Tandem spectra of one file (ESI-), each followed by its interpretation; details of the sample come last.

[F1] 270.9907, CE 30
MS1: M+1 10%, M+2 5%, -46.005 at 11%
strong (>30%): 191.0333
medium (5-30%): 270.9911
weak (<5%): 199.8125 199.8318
The ion is C10H7O7S-. This scan alone may not settle the call. (p = 0.94). Eluted at 1.2 min.
Annotated peaks: 191.0333 C10H7O4-; 270.9911 C10H7O7S- (precursor)

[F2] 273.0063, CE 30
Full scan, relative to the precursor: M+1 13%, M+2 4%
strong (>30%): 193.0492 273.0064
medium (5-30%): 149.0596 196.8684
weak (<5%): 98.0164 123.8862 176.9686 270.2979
Likely formula C10H10O7S ([M-H]-, ion C10H9O7S-). This scan alone may not settle the call. (p = 0.92). Eluted at 1.0 min.
Annotated peaks: 149.0596 C9H9O2-; 193.0492 C10H9O4-; 273.0064 C10H9O7S- (precursor)

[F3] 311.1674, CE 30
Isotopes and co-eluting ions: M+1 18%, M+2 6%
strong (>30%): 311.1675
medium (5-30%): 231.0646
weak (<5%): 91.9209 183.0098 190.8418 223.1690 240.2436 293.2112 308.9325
The ion is C17H27O3S-. This scan alone may not settle the call. Eluted at 1.2 min.

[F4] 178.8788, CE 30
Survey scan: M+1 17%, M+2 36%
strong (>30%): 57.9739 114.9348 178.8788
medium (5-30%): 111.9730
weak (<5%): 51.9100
Likely inorganic or metal-containing ion. (p = 0.65). Eluted at 1.2 min.

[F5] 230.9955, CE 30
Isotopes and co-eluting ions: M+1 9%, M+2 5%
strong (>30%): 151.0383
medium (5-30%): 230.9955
Likely formula C8H8O6S ([M-H]-, ion C8H7O6S-). This scan alone may not settle the call. (p = 0.82). Eluted at 1.1 min.
Annotated peaks: 151.0383 C8H7O3-; 230.9955 C8H7O6S- (precursor)
Candidates for C8H8O6S [M-H]-, with the chance of each: 0.10 [(E)-2-(3,4-dihydroxyphenyl)ethenyl] hydrogen sulfate, O=S(=O)(O)OC=Cc1ccc(O)c(O)c1; 0.06 2-(2,3-dihydroxyphenyl)ethenyl hydrogen sulfate, O=S(=O)(O)OC=Cc1cccc(O)c1O; 0.04 2,4-Dihydroxyacetophenone 5-sulfate, CC(=O)c1ccc(O)cc1OS(=O)(=O)O; 0.80 something else

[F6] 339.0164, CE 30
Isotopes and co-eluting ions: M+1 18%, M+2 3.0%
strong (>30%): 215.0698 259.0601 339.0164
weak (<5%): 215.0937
Tentative composition C14H11O8S-. (p = 0.76). Eluted at 0.9 min.
Annotated peaks: 215.0698 C13H11O3-; 259.0601 C14H11O5-; 339.0164 C14H11O8S- (precursor)

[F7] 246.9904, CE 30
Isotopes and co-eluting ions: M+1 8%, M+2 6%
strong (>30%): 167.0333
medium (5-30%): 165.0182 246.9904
Likely formula C8H8O7S ([M-H]-, ion C8H7O7S-). (p = 0.86). Eluted at 1.0 min.
Annotated peaks: 165.0182 C8H5O4-; 167.0333 C8H7O4-; 246.9904 C8H7O7S- (precursor)
Candidates for C8H8O7S [M-H]-, with the chance of each: 0.13 2,4-dihydroxyacetophenone-5-O-sulfate, CC(=O)c1cc(OS(=O)(=O)O)c(O)cc1O; 0.03 4-methoxy-3-(sulfooxy)benzoic acid, COc1ccc(C(=O)O)cc1OS(=O)(=O)O; 0.84 something else

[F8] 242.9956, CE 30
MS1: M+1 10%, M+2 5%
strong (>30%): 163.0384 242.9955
Likely formula C9H8O6S ([M-H]-, ion C9H7O6S-). This scan alone may not settle the call. (p = 0.83). Eluted at 1.0 min.
Annotated peaks: 163.0384 C9H7O3-; 242.9955 C9H7O6S- (precursor)
Candidates for C9H8O6S [M-H]-, with the chance of each: 0.18 4-Hydroxycinnamic acid sulfate, O=C(O)C=Cc1ccc(OS(=O)(=O)O)cc1; 0.82 something else

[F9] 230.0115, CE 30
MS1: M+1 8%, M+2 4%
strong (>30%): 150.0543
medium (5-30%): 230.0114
[M-H]- of C8H9NO5S; best candidate, uncertain: Paracetamol sulfate, CC(=O)Nc1ccc(OS(=O)(=O)O)cc1. This scan alone may not settle the call. (p = 0.52). Eluted at 1.0 min.
Annotated peaks: 150.0543 C8H8NO2-; 230.0114 C8H8NO5S- (precursor)
Candidates for C8H9NO5S [M-H]-, with the chance of each: 0.52 Paracetamol sulfate, CC(=O)Nc1ccc(OS(=O)(=O)O)cc1; 0.03 3-methyl-3-nitrocyclohepta-1,4,6-triene-1-sulfonic acid, CC1([N+](=O)[O-])C=CC=CC(S(=O)(=O)O)=C1; 0.03 (3-methoxycarbonylphenyl)sulfamic acid, COC(=O)c1cccc(NS(=O)(=O)O)c1; 0.42 something else

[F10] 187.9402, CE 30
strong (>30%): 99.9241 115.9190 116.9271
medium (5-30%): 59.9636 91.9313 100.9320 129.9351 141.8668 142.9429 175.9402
Likely inorganic or metal-containing ion. (p = 0.80). Eluted at 1.0 min.

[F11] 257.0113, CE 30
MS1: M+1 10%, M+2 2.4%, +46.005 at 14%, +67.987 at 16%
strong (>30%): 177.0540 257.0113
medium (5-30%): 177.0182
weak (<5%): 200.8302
Tentative composition C10H9O6S-. (p = 0.65). Eluted at 1.0 min.
Annotated peaks: 177.0182 C9H5O4-; 177.0540 C10H9O3-; 257.0113 C10H9O6S- (precursor)
Candidates for C10H10O6S [M-H]-, with the chance of each: 0.09 methyl 3-(4-sulfooxyphenyl)prop-2-enoate, COC(=O)C=Cc1ccc(OS(=O)(=O)O)cc1; 0.03 (2,2-dimethyl-3-oxo-1-benzofuran-7-yl) hydrogen sulfate, CC1(C)Oc2c(OS(=O)(=O)O)cccc2C1=O; 0.88 something else

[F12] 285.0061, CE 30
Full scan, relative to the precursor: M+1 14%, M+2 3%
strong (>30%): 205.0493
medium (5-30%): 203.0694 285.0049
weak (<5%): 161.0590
Likely formula C11H10O7S ([M-H]-, ion C11H9O7S-). (p = 0.75). Eluted at 1.0 min.
Annotated peaks: 161.0590 C10H9O2-; 205.0493 C11H9O4-; 285.0049 C11H9O7S- (precursor)

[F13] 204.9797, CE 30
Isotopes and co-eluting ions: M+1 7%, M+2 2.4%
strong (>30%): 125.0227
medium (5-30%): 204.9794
Likely formula C6H6O6S ([M-H]-, ion C6H5O6S-). (p = 0.71). Eluted at 1.0 min.
Annotated peaks: 125.0227 C6H5O3-; 204.9794 C6H5O6S- (precursor)
Candidates for C6H6O6S [M-H]-, with the chance of each: 0.09 Pyrogallol-2-O-sulfate, O=S(=O)(O)Oc1c(O)cccc1O; 0.05 Pyrogallol-1-O-sulphate, O=S(=O)(O)Oc1cccc(O)c1O; 0.05 O=S(=O)(O)Oc1cc(O)cc(O)c1; 0.81 something else

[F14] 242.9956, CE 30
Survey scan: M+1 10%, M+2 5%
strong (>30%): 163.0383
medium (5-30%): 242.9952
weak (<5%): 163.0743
Likely formula C9H8O6S ([M-H]-, ion C9H7O6S-). (p = 0.80). Eluted at 1.1 min.
Annotated peaks: 163.0383 C9H7O3-; 242.9952 C9H7O6S- (precursor)
Candidates for C9H8O6S [M-H]-, with the chance of each: 0.22 4-Hydroxycinnamic acid sulfate, O=C(O)C=Cc1ccc(OS(=O)(=O)O)cc1; 0.78 something else

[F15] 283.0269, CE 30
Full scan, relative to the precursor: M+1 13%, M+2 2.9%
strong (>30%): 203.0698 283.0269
Losses from the precursor: SO3 to 203.0698. Formula candidates: C12H11O6S-, score 0.63. Top candidate: [M-H]- of C12H12O6S. Eluted at 1.1 min.

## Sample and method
Instrument: Thermo Q Exactive Plus Orbitrap
Preparation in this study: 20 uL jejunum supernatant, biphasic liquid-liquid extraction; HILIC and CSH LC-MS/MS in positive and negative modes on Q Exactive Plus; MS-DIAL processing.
Run type: pooled QC
Method: HILIC, negative mode
Sample: material: Jejunum
Project: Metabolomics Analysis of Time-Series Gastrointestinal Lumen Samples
